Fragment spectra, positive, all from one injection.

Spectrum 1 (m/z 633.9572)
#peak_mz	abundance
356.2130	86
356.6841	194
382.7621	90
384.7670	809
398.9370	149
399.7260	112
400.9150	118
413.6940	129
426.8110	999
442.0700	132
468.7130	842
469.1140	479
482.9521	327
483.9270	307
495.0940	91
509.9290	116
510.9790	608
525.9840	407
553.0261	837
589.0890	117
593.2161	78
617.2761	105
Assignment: Likely inorganic or metal-containing ion. (p = 0.65). Elutes at 25.1 min.

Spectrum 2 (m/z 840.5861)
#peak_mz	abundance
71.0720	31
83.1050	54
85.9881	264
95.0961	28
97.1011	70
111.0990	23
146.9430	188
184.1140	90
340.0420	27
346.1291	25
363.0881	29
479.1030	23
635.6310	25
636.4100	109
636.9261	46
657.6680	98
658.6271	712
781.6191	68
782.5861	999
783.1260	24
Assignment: Ion formula probably C48H84NNaO7P+. A better scan would help confirm this. Elutes at 25.1 min.

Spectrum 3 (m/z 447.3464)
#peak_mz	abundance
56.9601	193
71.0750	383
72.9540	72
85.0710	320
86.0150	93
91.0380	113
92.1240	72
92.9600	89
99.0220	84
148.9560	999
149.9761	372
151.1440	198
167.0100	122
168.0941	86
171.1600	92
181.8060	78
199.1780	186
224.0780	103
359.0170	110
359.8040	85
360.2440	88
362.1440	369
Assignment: Ion formula probably C28H47O4+. Some main peaks are unassigned, so the spectrum may be mixed. Elutes at 25.1 min.

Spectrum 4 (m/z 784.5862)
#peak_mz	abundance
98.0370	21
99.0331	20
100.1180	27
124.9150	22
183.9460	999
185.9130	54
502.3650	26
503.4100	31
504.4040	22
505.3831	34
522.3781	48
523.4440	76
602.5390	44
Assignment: Ion formula probably C44H83NO8P+. A better scan would help confirm this. Some main peaks are unassigned, so the spectrum may be mixed. Elutes at 25.0 min.

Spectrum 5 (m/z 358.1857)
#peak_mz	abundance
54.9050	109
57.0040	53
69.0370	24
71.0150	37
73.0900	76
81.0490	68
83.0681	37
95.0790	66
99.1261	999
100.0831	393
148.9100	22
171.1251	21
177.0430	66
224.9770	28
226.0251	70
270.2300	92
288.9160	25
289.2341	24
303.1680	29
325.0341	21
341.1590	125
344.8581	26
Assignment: Ion formula probably C17H28NO7+. A better scan would help confirm this. Some main peaks are unassigned, so the spectrum may be mixed. Elutes at 25.1 min.

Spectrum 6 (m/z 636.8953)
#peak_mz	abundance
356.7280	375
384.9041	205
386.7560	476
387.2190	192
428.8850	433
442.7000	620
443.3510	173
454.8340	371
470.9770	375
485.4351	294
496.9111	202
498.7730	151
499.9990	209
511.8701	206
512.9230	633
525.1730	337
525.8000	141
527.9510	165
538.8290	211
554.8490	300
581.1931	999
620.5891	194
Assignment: Likely inorganic or metal-containing ion. (p = 0.65). Elutes at 25.1 min.

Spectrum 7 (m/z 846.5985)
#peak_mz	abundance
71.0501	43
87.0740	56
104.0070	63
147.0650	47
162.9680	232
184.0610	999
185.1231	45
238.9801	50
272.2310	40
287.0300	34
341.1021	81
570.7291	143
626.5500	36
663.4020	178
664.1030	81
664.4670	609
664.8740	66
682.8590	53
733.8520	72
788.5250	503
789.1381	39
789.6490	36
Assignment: Ion formula probably C49H85NO8P+. A better scan would help confirm this. Elutes at 25.0 min.

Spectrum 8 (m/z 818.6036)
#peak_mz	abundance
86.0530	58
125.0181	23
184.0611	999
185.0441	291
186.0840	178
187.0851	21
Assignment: Ion formula probably C48H85NO7P+. This ion alone may not settle the call. Elutes at 25.1 min.

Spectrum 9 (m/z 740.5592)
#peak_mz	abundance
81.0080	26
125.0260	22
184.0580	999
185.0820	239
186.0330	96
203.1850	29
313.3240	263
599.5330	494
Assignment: Ion formula probably C42H79NO7P+. Elutes at 25.2 min.

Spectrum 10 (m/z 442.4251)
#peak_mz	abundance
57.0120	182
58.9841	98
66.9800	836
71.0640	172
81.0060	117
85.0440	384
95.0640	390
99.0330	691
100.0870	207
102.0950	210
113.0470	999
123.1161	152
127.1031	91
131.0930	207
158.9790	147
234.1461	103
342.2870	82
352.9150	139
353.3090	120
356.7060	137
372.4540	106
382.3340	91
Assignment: Ion formula probably C27H56NO3+. Some main peaks are unassigned, so the spectrum may be mixed. Elutes at 25.0 min.

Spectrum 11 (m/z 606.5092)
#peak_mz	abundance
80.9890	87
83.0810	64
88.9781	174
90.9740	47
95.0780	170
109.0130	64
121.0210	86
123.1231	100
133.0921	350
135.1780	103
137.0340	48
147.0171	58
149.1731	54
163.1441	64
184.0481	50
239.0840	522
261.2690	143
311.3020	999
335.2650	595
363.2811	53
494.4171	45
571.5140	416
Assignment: Ion formula probably C37H68NO5+. Some main peaks are unassigned, so the spectrum may be mixed. Elutes at 25.1 min.

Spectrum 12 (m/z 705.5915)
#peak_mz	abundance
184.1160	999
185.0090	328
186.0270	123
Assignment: Composition C39H82N2O6P+; not identified further. A better scan would help confirm this. Some main peaks are unassigned, so the spectrum may be mixed. Elutes at 25.1 min.

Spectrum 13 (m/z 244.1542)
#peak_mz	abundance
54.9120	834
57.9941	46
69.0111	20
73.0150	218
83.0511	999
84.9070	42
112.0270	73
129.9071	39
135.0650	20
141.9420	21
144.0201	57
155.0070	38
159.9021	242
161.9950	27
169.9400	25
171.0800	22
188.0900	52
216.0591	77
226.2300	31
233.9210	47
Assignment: Ion formula probably C12H22NO4+. Some main peaks are unassigned, so the spectrum may be mixed. Elutes at 25.0 min.

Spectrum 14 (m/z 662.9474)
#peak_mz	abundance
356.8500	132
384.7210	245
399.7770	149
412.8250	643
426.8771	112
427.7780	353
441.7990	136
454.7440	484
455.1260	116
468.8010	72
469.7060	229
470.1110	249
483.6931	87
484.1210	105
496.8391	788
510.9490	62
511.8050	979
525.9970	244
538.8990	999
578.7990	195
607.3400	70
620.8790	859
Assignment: Likely inorganic or metal-containing ion. (p = 0.65). Elutes at 25.1 min.

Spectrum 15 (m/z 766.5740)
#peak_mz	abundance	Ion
68.9961	28
81.0650	50
83.0690	35
86.0321	24
91.0760	39
93.0510	33
95.0940	71
97.1031	34
105.0930	31
109.0701	36
119.1421	51
121.1330	50
133.1190	27
135.1040	37
147.1091	23
184.1111	552	C13H14N+
203.1990	50	C12H27O2+
265.2770	43
330.2810	39
339.3120	477
393.2990	26
625.5120	999
Assignment: Ion formula probably C44H81NO7P+. A better scan would help confirm this. (p = 0.88). Elutes at 25.1 min.

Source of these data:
Organism or sample type: Homo sapiens
MS platform: Orbitrap Eclipse
Run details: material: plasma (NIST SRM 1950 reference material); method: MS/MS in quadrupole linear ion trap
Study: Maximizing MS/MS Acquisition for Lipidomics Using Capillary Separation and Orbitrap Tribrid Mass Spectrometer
